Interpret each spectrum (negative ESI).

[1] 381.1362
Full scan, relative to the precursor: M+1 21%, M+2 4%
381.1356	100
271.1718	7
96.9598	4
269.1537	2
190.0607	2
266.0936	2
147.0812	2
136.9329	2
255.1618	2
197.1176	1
Ion formula probably C19H25O6S-. RT = 321 s CE 15.
Assigned peaks: 96.9598: HO4S-; 147.0812: C10H11O-; 197.1176: C11H17O3-; 269.1537: C18H21O2-; 271.1718: C18H23O2-; 381.1356: precursor

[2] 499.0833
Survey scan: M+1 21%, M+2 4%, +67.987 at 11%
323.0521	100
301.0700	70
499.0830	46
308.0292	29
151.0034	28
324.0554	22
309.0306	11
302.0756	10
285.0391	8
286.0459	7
Ion C22H20NaO12-, likely [M+Na-2H]- of C22H22O12; structure open. This ion alone may not settle the call. RT = 319 s CE 15.
Assigned peaks: 323.0521: C16H12NaO6-; 499.0830: precursor

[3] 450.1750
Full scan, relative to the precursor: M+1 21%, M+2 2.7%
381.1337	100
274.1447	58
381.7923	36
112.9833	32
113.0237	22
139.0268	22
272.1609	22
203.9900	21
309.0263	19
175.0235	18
Ion formula C22H28NO9-; adduct and structure open. A better scan would help confirm this. RT = 318 s CE 15.

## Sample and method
Mass spectrometer: Waters SYNAPT G2-S
